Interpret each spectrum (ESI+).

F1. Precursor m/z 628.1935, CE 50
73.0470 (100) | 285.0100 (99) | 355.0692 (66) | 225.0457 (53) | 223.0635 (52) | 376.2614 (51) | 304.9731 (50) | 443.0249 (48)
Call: Likely siloxane background ion. A better scan would help confirm this. Estimated probability 0.93. Retention 0.7 min.

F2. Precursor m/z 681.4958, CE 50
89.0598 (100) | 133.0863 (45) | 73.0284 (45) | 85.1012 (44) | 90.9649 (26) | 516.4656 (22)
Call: Fragments with one fitting formula: 89.0598 C4H9O2+, 85.1012 C6H13+, 73.0284 C3H5O2+. Possible markers: 89.0598 (polyethylene glycol unit). Retention 0.7 min.

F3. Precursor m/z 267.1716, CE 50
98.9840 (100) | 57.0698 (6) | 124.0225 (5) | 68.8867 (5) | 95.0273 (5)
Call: Likely formula C12H27O4P ([M+H]+, ion C12H28O4P+). Class: Organic phosphoric acids and derivatives. Estimated probability 0.84. Retention 0.8 min.
Annotated peaks: m/z 98.9840 H4O4P+ (C12H24 lost); m/z 57.0698 C4H9+
Structure candidates for C12H27O4P [M+H]+, most likely first: 0.43 Tributyl phosphate, CCCCOP(=O)(OCCCC)OCCCC; 0.06 Triisobutyl phosphate, CC(C)COP(=O)(OCC(C)C)OCC(C)C; 0.51 not listed

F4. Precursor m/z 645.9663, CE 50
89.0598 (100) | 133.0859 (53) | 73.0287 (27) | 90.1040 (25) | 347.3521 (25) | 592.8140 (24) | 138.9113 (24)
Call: Fragments with one fitting formula: 133.0859 C6H13O3+, 89.0598 C4H9O2+, 73.0287 C3H5O2+. Possible markers: 133.0859 (polyethylene glycol unit), 89.0598 (polyethylene glycol unit). Retention 0.8 min.

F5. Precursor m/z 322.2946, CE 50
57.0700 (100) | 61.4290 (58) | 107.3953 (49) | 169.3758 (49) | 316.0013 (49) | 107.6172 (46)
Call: Ion formula probably C17H40NO4+. Another ion of the same compound would help confirm this. Some main peaks are unassigned, so the spectrum may be mixed. The spectrum may be mixed. Retention 0.8 min.

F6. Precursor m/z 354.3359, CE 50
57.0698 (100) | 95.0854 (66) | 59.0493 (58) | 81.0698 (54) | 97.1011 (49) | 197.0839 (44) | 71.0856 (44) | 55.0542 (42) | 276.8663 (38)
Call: Ion formula probably C22H44NO2+. Estimated probability 0.85. The spectrum may be mixed. Retention 0.8 min.
Annotated peaks: m/z 97.1011 C7H13+; m/z 95.0854 C7H11+; m/z 81.0698 C6H9+; m/z 71.0856 C5H11+; m/z 59.0493 C3H7O+; m/z 57.0698 C4H9+; m/z 55.0542 C4H7+

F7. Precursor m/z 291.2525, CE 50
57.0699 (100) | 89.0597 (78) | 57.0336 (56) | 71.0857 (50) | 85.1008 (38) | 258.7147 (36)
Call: Tentatively 2-[2-(2-decoxyethoxy)ethoxy]ethanol, CCCCCCCCCCOCCOCCOCCO or a related isomer (C16H34O4, [M+H]+). Class: Organooxygen compounds. Estimated probability 0.68. Retention 0.8 min.
Annotated peaks: m/z 85.1008 C6H13+; m/z 71.0857 C5H11+; m/z 57.0699 C4H9+; m/z 57.0336 C3H5O+
Structure candidates for C16H34O4 [M+H]+, most likely first: 0.68 2-[2-(2-decoxyethoxy)ethoxy]ethanol, CCCCCCCCCCOCCOCCOCCO; 0.32 not listed

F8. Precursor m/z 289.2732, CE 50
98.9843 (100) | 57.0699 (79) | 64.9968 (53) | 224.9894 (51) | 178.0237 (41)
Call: Ion formula probably C17H37O3+. A better scan would help confirm this. Some main peaks are unassigned, so the spectrum may be mixed. The spectrum may be mixed. Retention 0.8 min.

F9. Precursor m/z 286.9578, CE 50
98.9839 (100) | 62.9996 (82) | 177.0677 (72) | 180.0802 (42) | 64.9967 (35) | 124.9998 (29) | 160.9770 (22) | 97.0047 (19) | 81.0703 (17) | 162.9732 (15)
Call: Tentatively Tris(2-chloroethyl) phosphate, O=P(OCCCl)(OCCCl)OCCCl (C6H12Cl3O4P, [M+H]+). The selected precursor is its M+2 isotope peak. Estimated probability 0.67. Retention 0.8 min.

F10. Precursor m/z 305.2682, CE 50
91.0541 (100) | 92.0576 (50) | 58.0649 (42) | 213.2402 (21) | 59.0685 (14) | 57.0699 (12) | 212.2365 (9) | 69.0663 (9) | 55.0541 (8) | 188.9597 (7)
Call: Fragments with one fitting formula: 91.0541 C7H7+, 58.0649 C3H8N+, 57.0699 C4H9+, 55.0541 C4H7+. Possible markers: 91.0541 (benzyl or tropylium). The spectrum may be mixed. Retention 0.8 min.

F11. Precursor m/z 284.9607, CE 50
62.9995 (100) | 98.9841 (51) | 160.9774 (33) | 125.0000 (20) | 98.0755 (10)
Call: Likely Tris(2-chloroethyl) phosphate, O=P(OCCCl)(OCCCl)OCCCl (C6H12Cl3O4P, [M+H]+). Estimated probability 0.70. Retention 0.8 min.
Structure candidates for C6H12Cl3O4P [M+H]+, most likely first: 0.70 Tris(2-chloroethyl) phosphate, O=P(OCCCl)(OCCCl)OCCCl; 0.30 not listed

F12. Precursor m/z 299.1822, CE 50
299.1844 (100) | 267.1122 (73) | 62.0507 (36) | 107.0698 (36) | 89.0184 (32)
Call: The ion is C14H28NaO5+. Another ion of the same compound would help confirm this. Retention 0.8 min.

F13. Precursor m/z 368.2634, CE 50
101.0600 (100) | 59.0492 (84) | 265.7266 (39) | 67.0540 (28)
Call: Ion formula probably C17H38NO7+. Estimated probability 0.52. The spectrum may be mixed. Retention 0.8 min.
Annotated peaks: m/z 101.0600 C5H9O2+; m/z 67.0540 C5H7+; m/z 59.0492 C3H7O+

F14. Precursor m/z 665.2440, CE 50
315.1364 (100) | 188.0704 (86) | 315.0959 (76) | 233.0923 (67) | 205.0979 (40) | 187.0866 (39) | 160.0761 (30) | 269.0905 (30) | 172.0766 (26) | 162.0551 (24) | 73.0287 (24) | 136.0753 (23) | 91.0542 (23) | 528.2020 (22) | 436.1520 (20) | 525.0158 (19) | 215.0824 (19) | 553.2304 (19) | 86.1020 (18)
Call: Fragments with one fitting formula: 136.0753 C8H10NO+, 91.0542 C7H7+, 73.0287 C3H5O2+. Possible markers: 136.0753 (tyrosine immonium), 91.0542 (benzyl or tropylium). Retention 0.8 min.

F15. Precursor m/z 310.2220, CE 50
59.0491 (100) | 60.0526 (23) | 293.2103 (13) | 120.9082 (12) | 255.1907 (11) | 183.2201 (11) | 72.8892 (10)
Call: The ion is C14H32NO6+. A better scan would help confirm this. Estimated probability 0.95. Retention 0.8 min.
Annotated peaks: m/z 59.0491 C3H7O+

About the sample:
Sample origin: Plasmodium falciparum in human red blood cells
Instrument: Thermo Orbitrap Exploris 240
Time: 12 h
Strain: PfD7-GFP
Dose: 41 µM
Health: infected
Material: red blood cells
This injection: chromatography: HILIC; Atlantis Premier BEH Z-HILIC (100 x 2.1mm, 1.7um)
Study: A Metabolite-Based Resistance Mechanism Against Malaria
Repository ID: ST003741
